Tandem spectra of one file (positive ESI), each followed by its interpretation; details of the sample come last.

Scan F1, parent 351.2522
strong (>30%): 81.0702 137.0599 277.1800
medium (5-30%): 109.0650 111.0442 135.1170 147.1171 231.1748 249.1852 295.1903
A weak lead: MG 18:4, C21H34O4, [M+H]+. It comes off at 654 s.
Peak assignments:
81.0702 C6H9+
109.0650 C7H9O+
111.0442 C6H7O2+
135.1170 C10H15+
137.0599 C8H9O2+
147.1171 C11H15+
231.1748 C16H23O+
249.1852 C16H25O2+
277.1800 C17H25O3+ loss of C4H10O
295.1903 C17H27O4+ loss of C4H8

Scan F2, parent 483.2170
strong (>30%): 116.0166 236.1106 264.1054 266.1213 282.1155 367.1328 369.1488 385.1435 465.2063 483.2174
Tentative composition C23H35N2O7S+. This scan alone may not settle the call. It comes off at 668 s.
Peak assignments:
116.0166 C4H6NOS+
236.1106 C13H18NOS+
264.1054 C14H18NO2S+
266.1213 C14H20NO2S+
282.1155 C14H20NO3S+
367.1328 C17H23N2O5S+
369.1488 C17H25N2O5S+
385.1435 C17H25N2O6S+ loss of C6H10O
465.2063 C23H33N2O6S+ loss of H2O
483.2174 C23H35N2O7S+ precursor

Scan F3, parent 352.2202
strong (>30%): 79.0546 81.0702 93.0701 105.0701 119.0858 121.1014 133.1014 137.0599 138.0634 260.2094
Tentative composition C20H31O5+. The selected precursor is its M+1 isotope peak. It comes off at 668 s.

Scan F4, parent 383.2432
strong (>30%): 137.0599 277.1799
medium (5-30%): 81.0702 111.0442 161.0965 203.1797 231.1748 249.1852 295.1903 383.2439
C21H35O6+; most likely C21H34O6 as [M+H]+. No structure assigned. It comes off at 653 s.
Peak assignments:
81.0702 C6H9+
111.0442 C6H7O2+
137.0599 C8H9O2+
161.0965 C11H13O+
203.1797 C15H23+
231.1748 C16H23O+
249.1852 C16H25O2+
277.1799 C17H25O3+
295.1903 C17H27O4+ loss of C4H8O2
383.2439 C21H35O6+ precursor

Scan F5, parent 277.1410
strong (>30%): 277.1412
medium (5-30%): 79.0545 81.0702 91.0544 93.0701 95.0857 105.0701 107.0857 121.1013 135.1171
C14H22NaO4+; most likely C14H22O4 as [M+Na]+. No structure assigned. It comes off at 664 s.
Peak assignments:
79.0545 C6H7+
81.0702 C6H9+
91.0544 C7H7+
93.0701 C7H9+
95.0857 C7H11+
105.0701 C8H9+
107.0857 C8H11+
121.1013 C9H13+
135.1171 C10H15+
277.1412 C14H22NaO4+ precursor

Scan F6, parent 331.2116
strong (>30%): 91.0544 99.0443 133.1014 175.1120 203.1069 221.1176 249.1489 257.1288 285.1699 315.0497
C17H31O6+; most likely C17H30O6 as [M+H]+. No structure assigned. It comes off at 657 s.
Peak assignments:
91.0544 C7H7+
99.0443 C5H7O2+
133.1014 C10H13+
175.1120 C12H15O+
249.1489 C15H21O3+ loss of C2H10O3
285.1699 C15H25O5+ loss of C2H6O

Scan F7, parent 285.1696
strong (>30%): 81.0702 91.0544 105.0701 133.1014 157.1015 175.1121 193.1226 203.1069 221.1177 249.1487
Tentative composition C15H25O5+. It comes off at 656 s.
Peak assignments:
81.0702 C6H9+
91.0544 C7H7+
105.0701 C8H9+
133.1014 C10H13+
157.1015 C12H13+
175.1121 C12H15O+
193.1226 C12H17O2+ loss of C3H8O3
203.1069 C13H15O2+ loss of C2H10O3
221.1177 C13H17O3+ loss of C2H8O2
249.1487 C15H21O3+ loss of 2 H2O

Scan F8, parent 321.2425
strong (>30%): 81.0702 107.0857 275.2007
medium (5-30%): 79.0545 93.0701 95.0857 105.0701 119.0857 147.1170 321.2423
A weak lead: FA 18:4;O ethyl ester, C20H32O3, [M+H]+. It comes off at 659 s.
Peak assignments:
79.0545 C6H7+
81.0702 C6H9+
93.0701 C7H9+
95.0857 C7H11+
105.0701 C8H9+
107.0857 C8H11+
119.0857 C9H11+
147.1170 C11H15+
275.2007 C18H27O2+ loss of C2H6O
321.2423 C20H33O3+ precursor

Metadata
Source given for the study: Solanum lycopersicum
Acquired on: Q Exactive
Extract: methanol-water (1:1)
Method: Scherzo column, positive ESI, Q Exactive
Title: Tomato Endophyte Positive Mode
Accession: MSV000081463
